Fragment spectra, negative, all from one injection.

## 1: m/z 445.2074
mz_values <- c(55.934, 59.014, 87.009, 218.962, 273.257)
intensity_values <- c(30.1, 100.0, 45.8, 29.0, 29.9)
Ion formula probably C21H33O10-. A better scan would help confirm this. (p = 0.81) The spectrum may be mixed. tR 14.3 min. CE 30.
Annotated peaks: 87.009: C3H3O3- | 59.014: C2H3O2-

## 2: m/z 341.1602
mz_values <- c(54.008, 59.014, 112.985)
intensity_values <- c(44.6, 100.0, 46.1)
Ion formula probably C17H25O7-. (p = 0.76) The spectrum may be mixed. tR 14.3 min. CE 30.
Annotated peaks: 59.014: C2H3O2-

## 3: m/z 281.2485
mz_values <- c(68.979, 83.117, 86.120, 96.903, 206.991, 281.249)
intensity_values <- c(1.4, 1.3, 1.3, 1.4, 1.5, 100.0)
Ion formula C18H33O2-; adduct and structure open. Possibly formed in the source. tR 14.3 min. CE 30.

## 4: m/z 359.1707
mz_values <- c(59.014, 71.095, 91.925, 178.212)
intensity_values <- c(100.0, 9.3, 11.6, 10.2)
Ion formula probably C17H27O8-. (p = 0.88). tR 14.3 min. CE 30.
Annotated peaks: 59.014: C2H3O2-

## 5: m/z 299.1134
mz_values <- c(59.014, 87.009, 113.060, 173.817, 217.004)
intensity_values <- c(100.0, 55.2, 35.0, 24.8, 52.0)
Ion formula probably C14H19O7-. (p = 0.90) The spectrum may be mixed. tR 14.3 min. CE 30.
Annotated peaks: 113.060: C6H9O2- | 87.009: C3H3O3- | 59.014: C2H3O2-

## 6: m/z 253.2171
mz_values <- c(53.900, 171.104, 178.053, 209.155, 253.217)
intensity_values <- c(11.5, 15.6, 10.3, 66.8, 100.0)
Ion C16H29O2-, likely [M-H]- of C16H30O2; structure open. (p = 0.75) The spectrum may be mixed. tR 14.3 min. CE 30.
Annotated peaks: 253.217: precursor | 209.155: C13H21O2- (loss of C3H8)

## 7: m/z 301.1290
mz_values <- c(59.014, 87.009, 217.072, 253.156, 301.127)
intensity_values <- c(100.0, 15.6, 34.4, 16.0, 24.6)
Ion formula probably C14H21O7-. (p = 0.85) The spectrum may be mixed. tR 14.3 min. CE 30.
Annotated peaks: 301.127: precursor | 217.072: C9H13O6- (loss of C5H8O) | 87.009: C3H3O3- | 59.014: C2H3O2-

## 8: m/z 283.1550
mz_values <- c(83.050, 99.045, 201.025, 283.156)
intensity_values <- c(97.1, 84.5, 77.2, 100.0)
Ion formula C15H23O5-; adduct and structure open. A better scan would help confirm this. (p = 0.97) The spectrum may be mixed. tR 14.3 min. CE 30.
Annotated peaks: 283.156: precursor | 99.045: C5H7O2- | 83.050: C5H7O-

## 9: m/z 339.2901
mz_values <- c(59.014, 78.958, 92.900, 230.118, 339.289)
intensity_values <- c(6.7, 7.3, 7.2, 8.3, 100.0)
Ion formula probably C21H39O3-. A better scan would help confirm this. The spectrum may be mixed. tR 14.3 min. CE 30.

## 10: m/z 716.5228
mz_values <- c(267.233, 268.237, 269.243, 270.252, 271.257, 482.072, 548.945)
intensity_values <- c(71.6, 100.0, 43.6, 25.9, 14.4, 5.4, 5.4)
Ion formula probably C39H75NO8P-. tR 14.3 min. CE 30.

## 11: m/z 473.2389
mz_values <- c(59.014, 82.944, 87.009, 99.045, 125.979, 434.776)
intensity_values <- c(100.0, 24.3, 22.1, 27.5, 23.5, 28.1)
Ion formula probably C23H37O10-. A better scan would help confirm this. (p = 0.74) The spectrum may be mixed. tR 14.3 min. CE 30.
Annotated peaks: 99.045: C5H7O2- | 87.009: C3H3O3- | 59.014: C2H3O2-

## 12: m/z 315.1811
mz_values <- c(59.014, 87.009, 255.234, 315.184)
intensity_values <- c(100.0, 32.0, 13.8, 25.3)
Ion formula probably C16H27O6-. (p = 0.66) The spectrum may be mixed. tR 14.3 min. CE 30.
Annotated peaks: 315.184: precursor | 87.009: C3H3O3- | 59.014: C2H3O2-

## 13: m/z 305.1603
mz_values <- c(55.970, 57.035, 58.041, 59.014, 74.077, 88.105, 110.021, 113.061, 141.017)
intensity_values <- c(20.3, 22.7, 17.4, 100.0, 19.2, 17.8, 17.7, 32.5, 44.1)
Ion formula C14H25O7-; adduct and structure open. A better scan would help confirm this. (p = 0.95). tR 14.3 min. CE 30.
Annotated peaks: 113.061: C6H9O2- | 59.014: C2H3O2- | 57.035: C3H5O-

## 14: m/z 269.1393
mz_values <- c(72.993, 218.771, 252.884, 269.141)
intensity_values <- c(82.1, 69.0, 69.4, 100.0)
Ion formula C14H21O5-; adduct and structure open. A better scan would help confirm this. The spectrum may be mixed. tR 14.3 min. CE 30.

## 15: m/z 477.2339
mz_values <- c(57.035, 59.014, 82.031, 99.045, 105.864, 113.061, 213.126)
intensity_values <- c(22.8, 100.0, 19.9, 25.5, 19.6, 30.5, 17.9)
Ion formula probably C22H37O11-. (p = 0.86). tR 14.3 min. CE 30.
Annotated peaks: 113.061: C6H9O2- | 99.045: C5H7O2- | 59.014: C2H3O2- | 57.035: C3H5O-

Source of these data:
Sample origin: Caenorhabditis elegans
MS platform: Thermo Orbitrap ID-X Tribrid
Study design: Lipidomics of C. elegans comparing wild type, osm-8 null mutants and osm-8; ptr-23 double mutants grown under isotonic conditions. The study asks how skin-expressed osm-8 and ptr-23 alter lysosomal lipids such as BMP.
Sample: material: whole worms (day 1 adults); method: negative mode lipidomics, C18; time: day 1 adult; medium: NGM plates with OP50, 51 mM NaCl; genotype: osm-8(dr170) mutant
Dataset: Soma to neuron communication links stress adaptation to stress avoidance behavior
